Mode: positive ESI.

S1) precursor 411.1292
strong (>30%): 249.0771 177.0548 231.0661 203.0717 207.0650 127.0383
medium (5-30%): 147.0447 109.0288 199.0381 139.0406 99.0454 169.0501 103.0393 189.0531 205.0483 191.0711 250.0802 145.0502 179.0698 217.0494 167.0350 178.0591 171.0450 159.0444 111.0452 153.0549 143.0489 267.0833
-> Tentative composition C19H23O10+. It comes off at 157 s.
Annotated peaks: 99.0454 C5H7O2+ | 103.0393 C4H7O3+ | 109.0288 C6H5O2+ | 111.0452 C6H7O2+ | 143.0489 C10H7O+ | 145.0502 C6H9O4+ | 147.0447 C9H7O2+ | 153.0549 C8H9O3+ | 159.0444 C10H7O2+ | 167.0350 C8H7O4+ | 169.0501 C8H9O4+ | 171.0450 C11H7O2+ | 177.0548 C10H9O3+ | 191.0711 C11H11O3+ | 203.0717 C12H11O3+ | 207.0650 C11H11O4+ | 217.0494 C12H9O4+ | 231.0661 C13H11O4+ | 249.0771 C13H13O5+

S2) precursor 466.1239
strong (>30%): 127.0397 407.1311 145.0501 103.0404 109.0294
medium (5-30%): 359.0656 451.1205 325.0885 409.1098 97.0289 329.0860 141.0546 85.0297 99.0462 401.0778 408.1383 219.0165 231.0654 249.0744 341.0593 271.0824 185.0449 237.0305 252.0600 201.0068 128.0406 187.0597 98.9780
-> Low-mass fragments fit 127.0397 C6H7O3+, 109.0294 C6H5O2+, 97.0289 C5H5O2+. It comes off at 158 s.

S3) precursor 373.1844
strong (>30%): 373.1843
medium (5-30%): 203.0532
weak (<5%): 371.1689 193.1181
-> Tentative composition C16H30NaO8+. It comes off at 162 s.
Candidates for C16H30O8 [M+Na]+, with the chance of each: p-Menthane-1,7,8-triol 8-glucoside, CC(C)(OC1OC(CO)C(O)C(O)C1O)C1CCC(O)(CO)CC1 16% | CC(=CCOC1OC(CO)C(O)C(O)C1O)CCC(O)C(C)(C)O 5% | C=CC(C)(CCC(O)C(C)(C)O)OC1OC(CO)C(O)C(O)C1O 4% | p-Menthane-1,2,8-triol 8-glucoside, CC1(O)CCC(C(C)(C)OC2OC(CO)C(O)C(O)C2O)CC1O 4% | other 71%
Annotated peaks: 203.0532 C6H12NaO6+ | 373.1843 C16H30NaO8+ (precursor)

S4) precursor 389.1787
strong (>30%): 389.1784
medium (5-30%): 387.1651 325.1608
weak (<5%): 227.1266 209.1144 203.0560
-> Ion C16H30NaO9+, likely [M+Na]+ of C16H30O9; structure open. It comes off at 166 s.

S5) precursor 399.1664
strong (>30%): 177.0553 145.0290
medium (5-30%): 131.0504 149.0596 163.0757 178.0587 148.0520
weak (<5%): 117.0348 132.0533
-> Ion C19H27O9+, likely [M+H]+ of C19H26O9; structure open. It comes off at 176 s.
Annotated peaks: 117.0348 C8H5O+ | 131.0504 C9H7O+ | 145.0290 C9H5O2+ | 149.0596 C9H9O2+ | 163.0757 C10H11O2+ | 177.0553 C10H9O3+

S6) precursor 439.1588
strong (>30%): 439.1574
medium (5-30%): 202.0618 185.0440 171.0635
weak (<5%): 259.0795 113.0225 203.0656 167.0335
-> Tentative composition C19H28NaO10+. This scan alone may not settle the call. It comes off at 176 s.
Annotated peaks: 171.0635 C6H12NaO4+ | 202.0618 C10H11NaO3+• | 259.0795 C9H16NaO7+ | 439.1574 C19H28NaO10+ (precursor)

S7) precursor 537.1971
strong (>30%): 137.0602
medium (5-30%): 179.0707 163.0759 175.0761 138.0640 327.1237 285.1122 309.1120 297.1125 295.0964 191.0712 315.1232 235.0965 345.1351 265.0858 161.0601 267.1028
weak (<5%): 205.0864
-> Ion C26H33O12+, likely [M+H]+ of C26H32O12; structure open. It comes off at 189 s.
Annotated peaks: 137.0602 C8H9O2+ | 161.0601 C10H9O2+ | 163.0759 C10H11O2+ | 175.0761 C11H11O2+ | 179.0707 C10H11O3+ | 191.0712 C11H11O3+ | 205.0864 C12H13O3+ | 235.0965 C13H15O4+ | 265.0858 C17H13O3+ | 267.1028 C17H15O3+ | 285.1122 C17H17O4+ | 295.0964 C18H15O4+ | 297.1125 C18H17O4+ | 309.1120 C19H17O4+ | 315.1232 C18H19O5+ | 327.1237 C19H19O5+ | 345.1351 C19H21O6+

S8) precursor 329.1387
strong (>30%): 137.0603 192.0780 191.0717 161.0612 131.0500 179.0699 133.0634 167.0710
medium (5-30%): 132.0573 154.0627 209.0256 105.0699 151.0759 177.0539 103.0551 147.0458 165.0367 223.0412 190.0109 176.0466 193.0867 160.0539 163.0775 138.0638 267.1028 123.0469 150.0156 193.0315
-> Ion C19H21O5+, likely [M+H]+ of C19H20O5; structure open. It comes off at 191 s.
Annotated peaks: 103.0551 C8H7+ | 105.0699 C8H9+ | 131.0500 C9H7O+ | 132.0573 C9H8O+• | 137.0603 C8H9O2+ | 151.0759 C9H11O2+ | 154.0627 C8H10O3+• | 161.0612 C10H9O2+ | 167.0710 C9H11O3+ | 176.0466 C10H8O3+• | 191.0717 C11H11O3+ | 192.0780 C11H12O3+• | 193.0867 C11H13O3+ | 267.1028 C17H15O3+ (loss of C2H6O2)

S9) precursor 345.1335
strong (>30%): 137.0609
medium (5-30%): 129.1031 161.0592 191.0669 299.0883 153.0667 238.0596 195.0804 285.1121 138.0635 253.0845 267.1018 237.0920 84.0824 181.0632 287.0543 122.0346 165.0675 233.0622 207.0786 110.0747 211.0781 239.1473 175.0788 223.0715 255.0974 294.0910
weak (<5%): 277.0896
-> Low-mass fragments fit 153.0667 C7H9N2O2+, 137.0609 C8H9O2+, 129.1031 C6H13N2O+, 122.0346 C5H4N3O+. It comes off at 191 s.

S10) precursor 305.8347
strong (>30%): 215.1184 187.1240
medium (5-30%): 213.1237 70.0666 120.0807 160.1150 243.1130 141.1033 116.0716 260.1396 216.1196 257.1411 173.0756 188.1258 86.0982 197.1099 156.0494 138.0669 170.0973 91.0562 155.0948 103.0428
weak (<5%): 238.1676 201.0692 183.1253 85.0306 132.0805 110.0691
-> Unassigned. It comes off at 195 s.

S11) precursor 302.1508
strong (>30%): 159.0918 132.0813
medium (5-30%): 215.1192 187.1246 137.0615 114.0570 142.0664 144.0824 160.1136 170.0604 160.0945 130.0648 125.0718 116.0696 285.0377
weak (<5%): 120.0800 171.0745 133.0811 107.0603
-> [M+H]+ of C16H19N3O3; probably trp-pro, NC(Cc1c[nH]c2ccccc12)C(=O)N1CCCC1C(=O)O or a near isomer. Class: Carboxylic acids and derivatives. It comes off at 196 s.
Candidates for C16H19N3O3 [M+H]+, with the chance of each: trp-pro, NC(Cc1c[nH]c2ccccc12)C(=O)N1CCCC1C(=O)O 81% | other 19%
Annotated peaks: 107.0603 C6H7N2+ | 125.0718 C6H9N2O+ | 130.0648 C9H8N+ | 132.0813 C9H10N+ | 142.0664 C10H8N+ | 159.0918 C10H11N2+ | 160.1136 C11H14N+ | 170.0604 C11H8NO+ | 187.1246 C12H15N2+ | 215.1192 C13H15N2O+ (loss of C3H5NO2)

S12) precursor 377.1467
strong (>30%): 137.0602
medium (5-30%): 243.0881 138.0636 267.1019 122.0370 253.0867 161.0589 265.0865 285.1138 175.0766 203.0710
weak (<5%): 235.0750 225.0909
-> Likely metal adduct ion. It comes off at 197 s.

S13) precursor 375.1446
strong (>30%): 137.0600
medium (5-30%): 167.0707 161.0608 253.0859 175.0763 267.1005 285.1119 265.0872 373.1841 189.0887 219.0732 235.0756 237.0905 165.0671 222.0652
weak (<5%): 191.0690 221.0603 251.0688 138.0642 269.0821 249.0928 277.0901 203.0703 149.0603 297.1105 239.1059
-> Ion C20H23O7+, likely [M+H]+ of C20H22O7; structure open. It comes off at 201 s.
Annotated peaks: 137.0600 C8H9O2+ | 149.0603 C9H9O2+ | 161.0608 C10H9O2+ | 167.0707 C9H11O3+ | 175.0763 C11H11O2+ | 203.0703 C12H11O3+ | 249.0928 C17H13O2+ | 253.0859 C16H13O3+ | 265.0872 C17H13O3+ | 269.0821 C16H13O4+ | 285.1119 C17H17O4+ (loss of C3H6O3)

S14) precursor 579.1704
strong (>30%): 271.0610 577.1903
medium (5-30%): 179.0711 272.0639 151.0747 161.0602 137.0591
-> [M+H]+ of C27H30O14; a weak lead is Rhoifolin, CC1OC(OC2C(Oc3cc(O)c4c(=O)cc(-c5ccc(O)cc5)oc4c3)OC(CO)C(O)C2O)C(O)C(O)C1O or something close to it. It comes off at 202 s.
Candidates for C27H30O14 [M+H]+, with the chance of each: Rhoifolin, CC1OC(OC2C(Oc3cc(O)c4c(=O)cc(-c5ccc(O)cc5)oc4c3)OC(CO)C(O)C2O)C(O)C(O)C1O 12% | Isorhoifolin, CC1OC(OCC2OC(Oc3cc(O)c4c(=O)cc(-c5ccc(O)cc5)oc4c3)C(O)C(O)C2O)C(O)C(O)C1O 4% | other 84%
Annotated peaks: 161.0602 C10H9O2+ | 179.0711 C10H11O3+ | 271.0610 C15H11O5+

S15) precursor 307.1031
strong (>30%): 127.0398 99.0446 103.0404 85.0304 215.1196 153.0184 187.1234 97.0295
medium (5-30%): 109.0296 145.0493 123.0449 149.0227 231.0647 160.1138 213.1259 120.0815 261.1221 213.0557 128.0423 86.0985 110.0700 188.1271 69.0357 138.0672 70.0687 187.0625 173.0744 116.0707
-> Mass differences fit C6H10O5 to 145.0493, C6H12O6 to 127.0398. Low-mass fragments fit 127.0398 C6H7O3+, 123.0449 C7H7O2+, 120.0815 C8H10N+, 116.0707 C5H10NO2+, 109.0296 C6H5O2+, 99.0446 C5H7O2+, 97.0295 C5H5O2+. It comes off at 203 s.

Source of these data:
Source given for the study: food metagenome
Mass spectrometer: maXis
Food category: food_source_plant
Setting: solid material, frozen
Method: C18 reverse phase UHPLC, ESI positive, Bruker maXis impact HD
Material: Fruit_or_vegetable_smoothie_mixtures_NFS
Extract: ethanol-water (19:1)
Data set: GFOP - Food - Beverage - Data set 1
Keywords: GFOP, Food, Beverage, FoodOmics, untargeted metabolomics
